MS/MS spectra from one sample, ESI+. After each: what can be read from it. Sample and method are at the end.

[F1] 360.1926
(360.192,43) [C19H26N3O4+ precursor] (264.143,8) (263.139,100) [C14H19N2O3+ (C5H7NO lost)]
(247.129,3) (245.129,20) [C14H17N2O2+ (C5H9NO2 lost)] (226.108,6) [C11H16NO4+ (C8H10N2 lost)]
(218.137,4) (217.134,61) [C13H17N2O+ (C6H9NO3 lost)] (215.139,6) [C10H19N2O3+ (C9H7NO lost)]
(213.124,4) (201.123,4) [C9H17N2O3+ (C10H9NO lost)] (195.113,6) [C10H15N2O2+ (C9H11NO2 lost)]
(166.086,3) (126.055,8) [C6H8NO2+] (120.081,6)
(116.071,10) [C5H10NO2+]
ID: Likely formula C19H25N3O4 ([M+H]+, ion C19H26N3O4+). A better scan would help confirm this. Eluted at 2.3 min.
Structure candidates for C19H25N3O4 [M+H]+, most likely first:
- Pro-Phe-Pro, O=C(NC(Cc1ccccc1)C(=O)N1CCCC1C(=O)O)C1CCCN1: 32%
- none of these: 68%

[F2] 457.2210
(374.180,3) (373.176,21) [C20H25N2O5+ (CH8O4 lost)] (365.183,5)
(342.202,10) (338.180,7) (337.176,48) [C17H25N2O5+ (C4H8O4 lost)]
(326.135,12) [C16H22O7+•] (324.192,6) (319.165,5) [C17H23N2O4+ (C4H10O5 lost)]
(311.161,14) [C15H23N2O5+ (C6H10O4 lost)] (298.140,11) [C15H22O6+•] (295.165,18) [C15H23N2O4+ (C6H10O5 lost)]
(291.171,14) [C16H23N2O3+ (C5H10O6 lost)] (286.176,3) (280.130,6)
(260.092,3) (243.134,5) [C11H19N2O4+] (242.066,5) [C10H12NO6+]
(234.088,4) (227.103,6) [C10H15N2O4+] (225.124,11) [C11H17N2O3+]
(224.092,8) [C11H14NO4+] (215.139,11) [C10H19N2O3+] (212.092,16) [C10H14NO4+]
(206.093,5) (184.097,3) (182.081,13) [C9H12NO3+]
(136.076,6) [C8H10NO+] (129.110,4) (129.102,12)
(128.107,100) [C7H14NO+] (116.071,5) [C5H10NO2+] (110.071,8)
ID: Likely formula C21H32N2O9 ([M+H]+, ion C21H33N2O9+). Eluted at 2.3 min.

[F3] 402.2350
(402.235,100) [C17H32N5O6+ precursor] (385.207,3) (311.160,4) [C15H23N2O5+ (C2H9N3O lost)]
(303.167,10) [C12H23N4O5+ (C5H9NO lost)] (289.207,3) (289.151,21) [C11H21N4O5+ (C6H11NO lost)]
(288.203,30) [C12H26N5O3+ (C5H6O3 lost)] (271.177,3) [C12H23N4O3+ (C5H9NO3 lost)] (271.140,10) [C11H19N4O4+ (C6H13NO2 lost)]
(270.134,5) [C13H20NO5+ (C4H12N4O lost)] (263.139,6) [C14H19N2O3+ (C3H13N3O3 lost)] (259.166,4) [C12H23N2O4+ (C5H9N3O2 lost)]
(254.114,6) [C11H16N3O4+ (C6H16N2O2 lost)] (244.138,4) (243.135,4) [C11H19N2O4+ (C6H13N3O2 lost)]
(240.087,3) [C11H14NO5+ (C6H18N4O lost)] (236.103,4) (228.123,11) [C11H18NO4+ (C6H14N4O2 lost)]
(211.108,6) [C10H15N2O3+ (C7H17N3O3 lost)] (182.118,8) [C10H16NO2+] (177.112,5) [C8H17O4+]
(175.119,36) [C6H15N4O2+] (175.097,3) [C8H15O4+] (160.097,3) [C7H14NO3+]
(158.093,3) [C6H12N3O2+] (147.065,3) [C6H11O4+] (133.086,13) [C6H13O3+]
(132.102,3) [C6H14NO2+] (131.070,4) [C6H11O3+] (129.102,9)
(120.081,4) (116.071,4) [C5H10NO2+] (114.055,3) [C5H8NO2+]
(112.087,4) [C5H10N3+] (110.071,7) [C5H8N3+] (103.039,24) [C4H7O3+]
ID: Likely formula C17H31N5O6 ([M+H]+, ion C17H32N5O6+). A better scan would help confirm this. Eluted at 2.3 min.

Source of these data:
Organism: Pseudomonas sp. GM60
Instrument: Q Exactive
Strain: Pseudomonas sp. GM60
Medium: R2A
Method: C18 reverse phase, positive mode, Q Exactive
Extract: methanol-water (1:1)
Material: culture supernatant
Project: Populus trees 153 microbial isolates
